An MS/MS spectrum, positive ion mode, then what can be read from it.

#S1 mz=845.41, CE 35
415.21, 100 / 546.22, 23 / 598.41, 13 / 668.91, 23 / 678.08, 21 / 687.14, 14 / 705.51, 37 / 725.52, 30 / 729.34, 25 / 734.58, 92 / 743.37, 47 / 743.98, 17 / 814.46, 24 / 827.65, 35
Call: Likely multiply charged ion. This ion alone may not settle the call. The spectrum may be mixed. Observed at 42.5 min.

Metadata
Listed for the study as a whole: food metagenome, blank sample
Acquired on: LTQ-FT (Thermo Fisher Scientific)
Run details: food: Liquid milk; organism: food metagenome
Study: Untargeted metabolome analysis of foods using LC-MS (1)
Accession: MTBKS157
